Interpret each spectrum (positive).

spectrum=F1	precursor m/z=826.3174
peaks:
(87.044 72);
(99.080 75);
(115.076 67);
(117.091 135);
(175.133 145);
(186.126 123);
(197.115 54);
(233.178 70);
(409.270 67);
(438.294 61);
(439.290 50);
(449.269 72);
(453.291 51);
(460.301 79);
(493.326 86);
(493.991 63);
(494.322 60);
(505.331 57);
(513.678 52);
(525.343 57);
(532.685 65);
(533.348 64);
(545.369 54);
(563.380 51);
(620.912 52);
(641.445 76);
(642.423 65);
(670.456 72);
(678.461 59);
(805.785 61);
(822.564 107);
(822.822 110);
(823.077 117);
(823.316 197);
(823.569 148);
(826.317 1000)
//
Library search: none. Formula: undetermined. Fragments with one fitting formula: 117.091 C6H13O2+, 87.044 C4H7O2+. RT = 525 s

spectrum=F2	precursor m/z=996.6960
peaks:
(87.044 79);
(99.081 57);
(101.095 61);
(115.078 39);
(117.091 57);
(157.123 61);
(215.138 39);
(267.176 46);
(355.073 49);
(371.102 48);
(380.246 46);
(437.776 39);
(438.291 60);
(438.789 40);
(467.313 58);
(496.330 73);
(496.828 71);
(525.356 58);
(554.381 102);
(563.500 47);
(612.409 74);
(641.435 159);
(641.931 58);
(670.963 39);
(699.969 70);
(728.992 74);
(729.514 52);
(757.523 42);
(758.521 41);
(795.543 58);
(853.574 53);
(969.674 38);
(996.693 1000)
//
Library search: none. Formula: undetermined. Fragments with one fitting formula: 117.091 C6H13O2+, 99.081 C6H11O+, 87.044 C4H7O2+. RT = 537 s

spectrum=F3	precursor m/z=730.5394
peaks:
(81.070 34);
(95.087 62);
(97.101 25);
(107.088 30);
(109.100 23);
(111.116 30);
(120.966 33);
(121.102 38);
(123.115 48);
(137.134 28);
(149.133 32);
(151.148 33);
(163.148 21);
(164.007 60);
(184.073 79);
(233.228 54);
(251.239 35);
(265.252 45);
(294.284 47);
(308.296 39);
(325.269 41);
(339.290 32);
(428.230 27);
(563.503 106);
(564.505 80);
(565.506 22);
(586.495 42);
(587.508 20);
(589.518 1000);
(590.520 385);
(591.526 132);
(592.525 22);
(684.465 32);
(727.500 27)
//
Composition C40H77NO8P+; not identified further. RT = 562 s

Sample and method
Sample origin: Escherichia coli
Acquired on: impact HD
Study design: An Akkermansia muciniphila biosynthetic gene cluster cloned in a vector (pCap05) was expressed in E. coli BL21. Extracts of BL21 cultures carrying the vector are compared with other cultures, the native Akkermansia, and media blanks to find the cluster's products.
Preparation in this study: Dried culture extracted with methanol-water (4:1); UltiMate 3000 UPLC, Kinetex C18 1.7 um 50x2.1 mm column, Bruker maXis Impact Q-TOF, ESI positive mode.
Sample metadata: genotype: carries pCap05 vector with Akkermansia BGC; extract: methanol-water (4:1); strain: BL21
Title: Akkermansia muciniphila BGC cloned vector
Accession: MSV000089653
